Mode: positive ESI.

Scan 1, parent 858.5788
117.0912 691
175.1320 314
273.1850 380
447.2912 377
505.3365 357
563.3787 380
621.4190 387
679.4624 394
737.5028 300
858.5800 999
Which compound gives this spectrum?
Small ions: 117.0912 C6H13O2+. RT = 551 s

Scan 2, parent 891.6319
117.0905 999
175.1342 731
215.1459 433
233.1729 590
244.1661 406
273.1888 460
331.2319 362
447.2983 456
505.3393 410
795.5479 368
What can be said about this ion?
Unassigned. RT = 556 s

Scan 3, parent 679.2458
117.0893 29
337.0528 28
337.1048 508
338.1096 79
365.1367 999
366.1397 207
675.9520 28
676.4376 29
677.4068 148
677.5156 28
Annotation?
Best ion formula, uncertain: C35H35N8O5S+. This scan alone may not settle the call. Confidence 0.64. RT = 566 s.
Ranked candidates for C35H34N8O5S [M+H]+: [C-]#[N+]C(=Cc1cc2c(s1)-c1ccc(N(C)CCOC(=O)NCc3ccc(COc4nc(N)nc5nc[nH]c45)cc3)cc1C2(C)C)C(=O)OC: 0.11 | COC(=O)C(C#N)=Cc1cc2c(s1)-c1ccc(N(C)CCOC(=O)NCc3ccc(COc4nc(N)nc5nc[nH]c45)cc3)cc1C2(C)C: 0.06 | other: 0.83

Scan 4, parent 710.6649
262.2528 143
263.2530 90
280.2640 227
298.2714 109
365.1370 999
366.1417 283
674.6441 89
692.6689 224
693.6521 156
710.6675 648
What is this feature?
Best ion formula, uncertain: C44H88NO5+. RT = 550 s

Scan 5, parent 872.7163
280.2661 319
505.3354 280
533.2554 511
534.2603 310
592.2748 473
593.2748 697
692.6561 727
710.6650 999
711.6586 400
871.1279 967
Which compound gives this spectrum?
Lipid HexCer 44:1;O4 (C50H97NO10, [M+H]+); chains and positions are not fixed. RT = 555 s

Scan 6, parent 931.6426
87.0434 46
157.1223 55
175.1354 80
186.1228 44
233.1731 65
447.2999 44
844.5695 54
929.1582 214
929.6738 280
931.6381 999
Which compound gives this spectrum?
Small ions: 157.1223 C9H17O2+, 87.0434 C4H7O2+. RT = 566 s

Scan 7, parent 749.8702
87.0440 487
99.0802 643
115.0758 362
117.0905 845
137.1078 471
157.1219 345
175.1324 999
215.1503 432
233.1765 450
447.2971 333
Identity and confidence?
Small ions: 157.1219 C9H17O2+, 137.1078 C8H13N2+, 115.0758 C6H11O2+, 99.0802 C6H11O+, 87.0440 C4H7O2+. RT = 554 s

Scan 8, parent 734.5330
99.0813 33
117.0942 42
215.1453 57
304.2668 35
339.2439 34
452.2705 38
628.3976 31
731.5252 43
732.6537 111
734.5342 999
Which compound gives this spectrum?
Best ion formula, uncertain: C44H73NNaO6+. This ion alone may not settle the call. RT = 556 s

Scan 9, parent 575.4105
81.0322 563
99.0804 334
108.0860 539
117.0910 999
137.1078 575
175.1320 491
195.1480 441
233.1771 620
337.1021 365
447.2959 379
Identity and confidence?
Small ions: 137.1078 C8H13N2+, 117.0910 C6H13O2+, 99.0804 C6H11O+. RT = 548 s

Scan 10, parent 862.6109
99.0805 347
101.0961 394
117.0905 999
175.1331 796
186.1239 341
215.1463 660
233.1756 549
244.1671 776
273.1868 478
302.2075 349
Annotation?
Small ions: 101.0961 C6H13O+, 99.0805 C6H11O+. RT = 546 s

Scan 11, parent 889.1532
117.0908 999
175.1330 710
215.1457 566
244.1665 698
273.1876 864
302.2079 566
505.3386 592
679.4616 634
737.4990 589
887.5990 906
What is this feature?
Small ions: 117.0908 C6H13O2+. RT = 563 s

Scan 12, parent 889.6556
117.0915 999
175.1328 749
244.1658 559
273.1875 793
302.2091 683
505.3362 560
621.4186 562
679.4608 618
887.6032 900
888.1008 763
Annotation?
Small ions: 117.0915 C6H13O2+. RT = 560 s

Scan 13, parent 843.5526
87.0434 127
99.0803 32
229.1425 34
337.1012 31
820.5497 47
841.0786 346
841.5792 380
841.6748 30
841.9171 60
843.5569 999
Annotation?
Small ions: 99.0803 C6H11O+, 87.0434 C4H7O2+. RT = 552 s

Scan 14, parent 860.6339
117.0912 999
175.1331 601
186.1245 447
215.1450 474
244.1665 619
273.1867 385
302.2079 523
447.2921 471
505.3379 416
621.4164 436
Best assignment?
Small ions: 117.0912 C6H13O2+. RT = 547 s

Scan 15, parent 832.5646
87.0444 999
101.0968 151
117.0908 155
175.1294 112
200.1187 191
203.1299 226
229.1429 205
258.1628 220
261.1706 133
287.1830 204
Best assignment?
Small ions: 117.0908 C6H13O2+, 87.0444 C4H7O2+. RT = 552 s

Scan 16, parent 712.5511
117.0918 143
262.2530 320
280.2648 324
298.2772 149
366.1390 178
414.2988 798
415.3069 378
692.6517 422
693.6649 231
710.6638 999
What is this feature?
Best ion formula, uncertain: C44H74NO6+. RT = 548 s

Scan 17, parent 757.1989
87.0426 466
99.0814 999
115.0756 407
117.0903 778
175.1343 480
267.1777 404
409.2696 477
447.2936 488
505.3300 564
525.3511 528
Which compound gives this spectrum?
Small ions: 115.0756 C6H11O2+. RT = 553 s

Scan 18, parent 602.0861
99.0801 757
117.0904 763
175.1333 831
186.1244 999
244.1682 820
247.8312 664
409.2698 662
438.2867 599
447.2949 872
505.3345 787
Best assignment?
Small ions: 99.0801 C6H11O+. RT = 560 s

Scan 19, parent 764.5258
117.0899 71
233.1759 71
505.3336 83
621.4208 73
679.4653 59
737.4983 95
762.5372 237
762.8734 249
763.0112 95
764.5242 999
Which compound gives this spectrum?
Best ion formula, uncertain: C43H75NO8P+. This scan alone may not settle the call. RT = 552 s

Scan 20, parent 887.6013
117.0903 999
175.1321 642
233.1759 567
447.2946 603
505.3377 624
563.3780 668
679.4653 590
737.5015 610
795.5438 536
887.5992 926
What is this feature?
Unassigned. RT = 564 s

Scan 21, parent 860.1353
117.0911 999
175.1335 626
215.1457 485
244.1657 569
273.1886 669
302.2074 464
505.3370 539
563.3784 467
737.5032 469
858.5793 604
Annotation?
Small ions: 117.0911 C6H13O2+. RT = 549 s

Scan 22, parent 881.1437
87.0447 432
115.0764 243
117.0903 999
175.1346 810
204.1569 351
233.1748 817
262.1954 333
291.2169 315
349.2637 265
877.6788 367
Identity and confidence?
Unknown. RT = 558 s

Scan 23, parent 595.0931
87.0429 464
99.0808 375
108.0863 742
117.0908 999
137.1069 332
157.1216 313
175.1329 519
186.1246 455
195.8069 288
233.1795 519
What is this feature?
Small ions: 137.1069 C8H13N2+, 117.0908 C6H13O2+, 99.0808 C6H11O+. RT = 558 s

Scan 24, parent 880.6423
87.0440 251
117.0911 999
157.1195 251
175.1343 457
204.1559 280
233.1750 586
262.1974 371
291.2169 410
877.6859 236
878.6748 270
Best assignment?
Small ions: 117.0911 C6H13O2+, 87.0440 C4H7O2+. RT = 557 s

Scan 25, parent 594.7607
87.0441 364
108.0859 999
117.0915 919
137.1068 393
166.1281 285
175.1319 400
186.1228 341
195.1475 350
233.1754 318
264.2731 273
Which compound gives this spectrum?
Small ions: 137.1068 C8H13N2+, 117.0915 C6H13O2+, 87.0441 C4H7O2+. RT = 559 s

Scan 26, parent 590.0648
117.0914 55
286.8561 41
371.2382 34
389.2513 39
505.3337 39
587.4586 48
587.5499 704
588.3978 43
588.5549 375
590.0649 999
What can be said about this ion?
Reads as inorganic or metal-containing ion. Confidence 0.80. RT = 546 s

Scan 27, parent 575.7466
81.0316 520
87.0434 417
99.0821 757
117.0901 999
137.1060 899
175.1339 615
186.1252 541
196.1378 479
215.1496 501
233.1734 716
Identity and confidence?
Small ions: 87.0434 C4H7O2+. RT = 548 s

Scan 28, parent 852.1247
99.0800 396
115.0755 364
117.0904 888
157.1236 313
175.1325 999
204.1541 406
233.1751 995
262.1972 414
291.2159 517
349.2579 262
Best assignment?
Small ions: 115.0755 C6H11O2+. RT = 547 s

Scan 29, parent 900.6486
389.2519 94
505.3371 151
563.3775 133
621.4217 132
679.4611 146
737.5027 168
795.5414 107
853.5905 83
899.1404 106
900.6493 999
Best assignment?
Unknown. RT = 559 s

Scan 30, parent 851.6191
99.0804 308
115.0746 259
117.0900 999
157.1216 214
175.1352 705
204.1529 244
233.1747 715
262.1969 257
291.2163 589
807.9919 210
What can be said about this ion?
Small ions: 99.0804 C6H11O+. RT = 545 s

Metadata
Source: Homo sapiens
Acquired on: maXis
This injection: material: feces
Study: Danone fermentation study
Accession: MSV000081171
